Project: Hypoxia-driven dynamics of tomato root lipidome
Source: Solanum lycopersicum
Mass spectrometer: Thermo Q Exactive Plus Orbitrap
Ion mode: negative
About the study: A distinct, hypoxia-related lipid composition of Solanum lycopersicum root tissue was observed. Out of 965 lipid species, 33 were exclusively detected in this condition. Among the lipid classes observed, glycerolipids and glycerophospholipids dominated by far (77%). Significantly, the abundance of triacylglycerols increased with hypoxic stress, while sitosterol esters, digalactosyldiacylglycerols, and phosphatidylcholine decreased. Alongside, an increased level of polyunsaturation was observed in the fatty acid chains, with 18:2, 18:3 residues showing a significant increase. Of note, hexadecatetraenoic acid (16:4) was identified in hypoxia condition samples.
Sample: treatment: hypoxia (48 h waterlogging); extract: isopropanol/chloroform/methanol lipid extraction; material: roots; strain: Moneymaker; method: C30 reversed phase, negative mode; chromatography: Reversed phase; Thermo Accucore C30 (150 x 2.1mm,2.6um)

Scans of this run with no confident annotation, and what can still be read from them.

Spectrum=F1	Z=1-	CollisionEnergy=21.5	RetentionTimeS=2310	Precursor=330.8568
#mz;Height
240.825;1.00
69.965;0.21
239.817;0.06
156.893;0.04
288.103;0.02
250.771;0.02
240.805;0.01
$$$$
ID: Likely inorganic or metal-containing ion. Confidence 0.80.

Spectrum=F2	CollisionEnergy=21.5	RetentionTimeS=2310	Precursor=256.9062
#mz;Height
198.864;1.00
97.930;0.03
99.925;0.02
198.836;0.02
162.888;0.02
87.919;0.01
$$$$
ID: Likely inorganic or metal-containing ion. A better scan would help confirm this. Confidence 0.78.

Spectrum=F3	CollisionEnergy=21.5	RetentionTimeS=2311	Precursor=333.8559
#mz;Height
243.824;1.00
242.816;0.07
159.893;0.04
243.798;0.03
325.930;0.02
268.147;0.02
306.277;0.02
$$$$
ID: Likely inorganic or metal-containing ion. A better scan would help confirm this. Confidence 0.78.

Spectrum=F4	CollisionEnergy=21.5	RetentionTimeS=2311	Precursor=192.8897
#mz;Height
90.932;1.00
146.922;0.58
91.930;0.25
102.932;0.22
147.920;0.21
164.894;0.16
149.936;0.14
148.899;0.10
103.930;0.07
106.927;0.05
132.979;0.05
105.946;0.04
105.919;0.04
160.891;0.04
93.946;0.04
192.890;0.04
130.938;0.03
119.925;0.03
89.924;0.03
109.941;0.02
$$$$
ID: Likely inorganic or metal-containing ion. Confidence 0.80. The spectrum may be mixed.

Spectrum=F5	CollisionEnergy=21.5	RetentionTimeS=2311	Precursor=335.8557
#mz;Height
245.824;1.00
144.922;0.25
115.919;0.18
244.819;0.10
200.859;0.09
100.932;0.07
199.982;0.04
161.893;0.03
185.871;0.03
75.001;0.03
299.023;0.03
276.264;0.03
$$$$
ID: Likely inorganic or metal-containing ion. Confidence 0.80.

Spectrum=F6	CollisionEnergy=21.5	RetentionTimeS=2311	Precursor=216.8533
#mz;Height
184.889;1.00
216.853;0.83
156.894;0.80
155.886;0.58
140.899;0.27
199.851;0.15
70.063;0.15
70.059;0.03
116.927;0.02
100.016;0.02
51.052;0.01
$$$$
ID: Likely inorganic or metal-containing ion. Confidence 0.80. The spectrum may be mixed.

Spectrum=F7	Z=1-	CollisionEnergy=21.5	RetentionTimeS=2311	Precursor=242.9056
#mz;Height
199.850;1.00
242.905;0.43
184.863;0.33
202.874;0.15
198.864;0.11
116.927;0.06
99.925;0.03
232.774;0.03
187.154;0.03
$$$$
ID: Likely inorganic or metal-containing ion. Confidence 0.80.

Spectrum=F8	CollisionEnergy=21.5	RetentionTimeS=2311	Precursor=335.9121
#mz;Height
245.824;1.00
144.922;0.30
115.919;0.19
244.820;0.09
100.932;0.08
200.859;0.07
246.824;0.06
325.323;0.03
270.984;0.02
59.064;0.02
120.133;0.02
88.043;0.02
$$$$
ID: Likely inorganic or metal-containing ion. Confidence 0.80. The spectrum may be mixed.
